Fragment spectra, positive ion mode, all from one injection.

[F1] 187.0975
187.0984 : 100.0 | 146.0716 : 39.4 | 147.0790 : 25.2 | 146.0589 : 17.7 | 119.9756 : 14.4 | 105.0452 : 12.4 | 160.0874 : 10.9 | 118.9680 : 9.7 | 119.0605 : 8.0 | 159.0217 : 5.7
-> Ion formula probably C10H11N4+. Estimated probability 0.79. RT = 601 s.
Peak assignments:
  105.0452 C6H5N2+ loss of C4H6N2
  119.0605 C7H7N2+ loss of C3H4N2
  146.0589 C7H6N4+•
  146.0716 C8H8N3+ loss of C2H3N
  147.0790 C8H9N3+•
  160.0874 C9H10N3+ loss of HCN
  187.0984 C10H11N4+ precursor

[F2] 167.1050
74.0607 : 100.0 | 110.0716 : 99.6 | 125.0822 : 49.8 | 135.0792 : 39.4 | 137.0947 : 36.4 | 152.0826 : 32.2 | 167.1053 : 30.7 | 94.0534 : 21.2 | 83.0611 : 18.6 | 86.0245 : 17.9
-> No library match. No formula scored well. Mass differences fit CH2O to 137.0947, CH4O to 135.0792. RT = 4 s

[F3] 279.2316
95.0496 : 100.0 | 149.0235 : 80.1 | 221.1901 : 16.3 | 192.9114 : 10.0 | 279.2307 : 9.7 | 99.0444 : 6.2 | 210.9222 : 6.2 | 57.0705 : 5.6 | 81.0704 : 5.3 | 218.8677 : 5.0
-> Ion formula C18H31O2+; adduct and structure open. Class: Fatty Acyls. This scan alone may not settle the call. Estimated probability 0.98. RT = 348 s.
Peak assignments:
  57.0705 C4H9+
  81.0704 C6H9+
  95.0496 C6H7O+
  99.0444 C5H7O2+
  221.1901 C15H25O+ loss of C3H6O
  279.2307 C18H31O2+ precursor

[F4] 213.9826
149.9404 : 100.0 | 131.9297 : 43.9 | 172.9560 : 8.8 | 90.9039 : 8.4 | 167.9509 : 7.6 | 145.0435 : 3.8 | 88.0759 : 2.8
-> Likely inorganic or metal-containing ion. Estimated probability 0.80. RT = 288 s

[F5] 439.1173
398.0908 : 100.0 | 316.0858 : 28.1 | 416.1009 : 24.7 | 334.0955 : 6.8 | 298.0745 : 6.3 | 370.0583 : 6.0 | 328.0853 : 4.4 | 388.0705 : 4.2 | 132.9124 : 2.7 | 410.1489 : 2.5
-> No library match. Formula candidates: C19H23N2O8S+ (score 0.67, explains 62%). Top candidate: [M+H]+ of C19H22N2O8S. Assuming C19H23N2O8S+: peaks explained: 398.0908 C17H20NO8S+, 370.0583 C15H16NO8S+, 334.0955 C13H20NO7S+, 328.0853 C14H18NO6S+, 316.0858 C13H18NO6S+, 298.0745 C13H16NO5S+. RT = 278 s

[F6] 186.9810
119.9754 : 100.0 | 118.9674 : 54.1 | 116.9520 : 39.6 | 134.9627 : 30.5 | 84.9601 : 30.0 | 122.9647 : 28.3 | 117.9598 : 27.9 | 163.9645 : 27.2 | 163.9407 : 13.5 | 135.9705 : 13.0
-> Likely inorganic or metal-containing ion. Estimated probability 0.80. RT = 324 s

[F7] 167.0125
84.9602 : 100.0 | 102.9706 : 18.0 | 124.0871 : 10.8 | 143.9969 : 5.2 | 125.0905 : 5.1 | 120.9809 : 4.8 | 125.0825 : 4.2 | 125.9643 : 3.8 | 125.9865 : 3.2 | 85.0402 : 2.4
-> Likely inorganic or metal-containing ion. Estimated probability 0.80. RT = 283 s

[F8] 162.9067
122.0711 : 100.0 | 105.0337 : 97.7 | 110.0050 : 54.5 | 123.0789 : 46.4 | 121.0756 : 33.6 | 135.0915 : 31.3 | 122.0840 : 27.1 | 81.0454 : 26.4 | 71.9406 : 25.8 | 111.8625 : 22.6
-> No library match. No formula scored well. RT = 434 s

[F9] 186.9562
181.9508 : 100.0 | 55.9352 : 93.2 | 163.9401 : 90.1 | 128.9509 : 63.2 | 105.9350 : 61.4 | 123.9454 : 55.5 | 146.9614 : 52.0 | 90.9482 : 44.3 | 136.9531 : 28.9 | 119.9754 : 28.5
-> Likely inorganic or metal-containing ion. Estimated probability 0.80. RT = 57 s

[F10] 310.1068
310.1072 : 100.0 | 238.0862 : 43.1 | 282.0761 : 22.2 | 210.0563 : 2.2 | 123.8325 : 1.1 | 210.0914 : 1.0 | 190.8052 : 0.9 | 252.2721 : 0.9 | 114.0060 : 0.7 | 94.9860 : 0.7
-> Ion formula probably C18H16NO4+. Estimated probability 0.58. RT = 140 s.
Peak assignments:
  238.0862 C15H12NO2+ loss of C3H4O2
  282.0761 C16H12NO4+ loss of C2H4
  310.1072 C18H16NO4+ precursor

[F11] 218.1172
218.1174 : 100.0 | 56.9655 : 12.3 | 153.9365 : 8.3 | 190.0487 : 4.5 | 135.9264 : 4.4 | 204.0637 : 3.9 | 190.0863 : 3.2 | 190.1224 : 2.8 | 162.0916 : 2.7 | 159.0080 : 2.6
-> Ion formula probably C13H16NO2+. The call may need more than this one scan. RT = 283 s

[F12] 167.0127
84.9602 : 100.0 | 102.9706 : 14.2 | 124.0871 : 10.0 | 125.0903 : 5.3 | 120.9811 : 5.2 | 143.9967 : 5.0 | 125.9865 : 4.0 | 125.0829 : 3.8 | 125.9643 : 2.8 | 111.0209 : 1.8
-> Likely inorganic or metal-containing ion. Estimated probability 0.80. RT = 253 s

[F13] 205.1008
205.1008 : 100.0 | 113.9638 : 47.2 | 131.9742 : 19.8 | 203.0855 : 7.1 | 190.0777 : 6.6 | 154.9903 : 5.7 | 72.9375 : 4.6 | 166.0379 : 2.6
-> Ion formula probably C16H13+. Possibly formed in the source. RT = 227 s

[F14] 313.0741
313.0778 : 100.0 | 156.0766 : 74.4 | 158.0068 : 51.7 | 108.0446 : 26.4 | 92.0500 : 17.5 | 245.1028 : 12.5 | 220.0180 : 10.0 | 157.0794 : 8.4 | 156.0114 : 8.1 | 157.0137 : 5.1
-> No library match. No formula scored well. RT = 200 s

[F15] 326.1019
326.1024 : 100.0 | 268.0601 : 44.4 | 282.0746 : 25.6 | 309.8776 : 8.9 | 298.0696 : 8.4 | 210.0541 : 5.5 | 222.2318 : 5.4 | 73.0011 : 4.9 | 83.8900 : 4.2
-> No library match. Formula candidates: C10H20N3O7S+ (score 0.44, explains 64%). RT = 146 s

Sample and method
Mass spectrometer: Q Exactive
Run type: standard
Extract: methanol-water (1:1)
Method: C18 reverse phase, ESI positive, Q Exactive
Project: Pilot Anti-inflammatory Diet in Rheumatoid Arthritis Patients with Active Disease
